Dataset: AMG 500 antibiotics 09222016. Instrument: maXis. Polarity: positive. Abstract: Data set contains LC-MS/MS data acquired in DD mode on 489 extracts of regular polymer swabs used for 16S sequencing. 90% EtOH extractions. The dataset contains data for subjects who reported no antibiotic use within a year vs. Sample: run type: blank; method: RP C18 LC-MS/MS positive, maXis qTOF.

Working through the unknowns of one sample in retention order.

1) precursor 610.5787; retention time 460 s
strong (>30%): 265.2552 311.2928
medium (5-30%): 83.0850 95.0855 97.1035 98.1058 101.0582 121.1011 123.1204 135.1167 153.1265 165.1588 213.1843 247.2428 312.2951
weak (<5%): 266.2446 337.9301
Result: Ion C38H76NO4+, likely [M+NH4]+ of C38H72O4; structure open. Confidence 0.75.
Possible structures for C38H72O4 [M+NH4]+ (probability): ethyl 12-[(Z)-octadec-9-enoyl]oxyoctadecanoate, CCCCCCCCC=CCCCCCCCC(=O)OC(CCCCCC)CCCCCCCCCCC(=O)OCC: 0.30 | 2-[(Z)-octadec-9-enoyl]oxyethyl octadecanoate, CCCCCCCCC=CCCCCCCCC(=O)OCCOC(=O)CCCCCCCCCCCCCCCCC: 0.07 | 1-[(E)-octadec-9-enoyl]oxyethyl octadecanoate, CCCCCCCCC=CCCCCCCCC(=O)OC(C)OC(=O)CCCCCCCCCCCCCCCCC: 0.06 | 3-hexadecanoyloxybutyl (Z)-octadec-9-enoate, CCCCCCCCC=CCCCCCCCC(=O)OCCC(C)OC(=O)CCCCCCCCCCCCCCC: 0.05 | [(Z)-octadec-9-enoyl] 2-hydroxyicosanoate, CCCCCCCCC=CCCCCCCCC(=O)OC(=O)C(O)CCCCCCCCCCCCCCCCCC: 0.03 | none of these: 0.49
Peak formulas, by exact mass: 83.0850 C6H11+ | 95.0855 C7H11+ | 121.1011 C9H13+ | 135.1167 C10H15+ | 153.1265 C10H17O+ | 213.1843 C13H25O2+ | 247.2428 C18H31+ | 311.2928 C20H39O2+

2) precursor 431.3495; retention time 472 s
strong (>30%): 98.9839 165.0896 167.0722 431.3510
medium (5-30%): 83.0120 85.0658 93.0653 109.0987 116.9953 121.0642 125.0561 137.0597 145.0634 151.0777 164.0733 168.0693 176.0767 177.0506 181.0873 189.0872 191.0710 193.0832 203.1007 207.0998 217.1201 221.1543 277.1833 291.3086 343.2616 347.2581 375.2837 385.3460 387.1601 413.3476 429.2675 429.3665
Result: Best ion formula, uncertain: C28H47O3+. A better scan would help confirm this. Some main peaks are unassigned, so the spectrum may be mixed.

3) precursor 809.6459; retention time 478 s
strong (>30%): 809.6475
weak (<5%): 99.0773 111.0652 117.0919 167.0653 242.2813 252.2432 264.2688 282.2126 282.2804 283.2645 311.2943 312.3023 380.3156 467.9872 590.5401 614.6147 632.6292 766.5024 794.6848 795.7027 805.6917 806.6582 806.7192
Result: Best ion formula, uncertain: C46H90NaO9+. This ion alone may not settle the call.

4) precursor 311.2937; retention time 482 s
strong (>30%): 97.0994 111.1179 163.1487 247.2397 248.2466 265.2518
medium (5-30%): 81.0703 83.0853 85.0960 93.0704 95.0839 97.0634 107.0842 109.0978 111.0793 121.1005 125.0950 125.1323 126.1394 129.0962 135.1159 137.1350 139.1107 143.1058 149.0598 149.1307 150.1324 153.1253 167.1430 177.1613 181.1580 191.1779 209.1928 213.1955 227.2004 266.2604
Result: Ion formula C20H39O2+; adduct and structure open. A better scan would help confirm this.

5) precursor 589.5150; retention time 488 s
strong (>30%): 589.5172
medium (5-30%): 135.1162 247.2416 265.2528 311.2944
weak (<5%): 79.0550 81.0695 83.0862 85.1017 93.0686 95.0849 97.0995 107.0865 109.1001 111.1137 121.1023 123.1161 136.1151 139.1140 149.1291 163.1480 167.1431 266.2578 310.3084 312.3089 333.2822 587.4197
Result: Ion C36H70NaO4+, likely [M+Na]+ of C36H70O4; structure open. Class: Fatty Acyls. Confidence 0.74.
Peak formulas, by exact mass: 79.0550 C6H7+ | 81.0695 C6H9+ | 83.0862 C6H11+ | 85.1017 C6H13+ | 95.0849 C7H11+ | 107.0865 C8H11+ | 109.1001 C8H13+ | 123.1161 C9H15+ | 135.1162 C10H15+ | 163.1480 C12H19+ | 167.1431 C11H19O+ | 247.2416 C18H31+ | 265.2528 C18H33O+ | 311.2944 C20H39O2+ | 589.5172 C36H70NaO4+ precursor

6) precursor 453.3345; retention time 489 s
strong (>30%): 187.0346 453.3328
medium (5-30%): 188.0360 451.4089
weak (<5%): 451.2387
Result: Best ion formula, uncertain: C30H45O3+. A better scan would help confirm this. Some main peaks are unassigned, so the spectrum may be mixed.

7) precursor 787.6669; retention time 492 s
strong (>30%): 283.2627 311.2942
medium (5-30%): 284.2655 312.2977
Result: [M+H]+ of C46H90O9; a weak lead is CCCCCCCCCCCCCCCCCC(=O)OCCOCCOCCOCCOCCOCCOC(=O)CCCCCCCCCCCCCCC or something close to it. Confidence 0.65.
Possible structures for C46H90O9 [M+H]+ (probability): CCCCCCCCCCCCCCCCCC(=O)OCCOCCOCCOCCOCCOCCOC(=O)CCCCCCCCCCCCCCC: 0.65 | none of these: 0.35
Peak formulas, by exact mass: 283.2627 C18H35O2+ | 311.2942 C20H39O2+

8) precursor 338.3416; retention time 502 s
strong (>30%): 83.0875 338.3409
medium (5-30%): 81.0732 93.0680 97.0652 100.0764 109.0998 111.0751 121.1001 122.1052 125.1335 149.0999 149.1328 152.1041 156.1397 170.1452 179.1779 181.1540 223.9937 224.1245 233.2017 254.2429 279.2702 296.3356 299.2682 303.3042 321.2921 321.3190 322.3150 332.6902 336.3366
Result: Ion formula C22H44NO+; adduct and structure open.
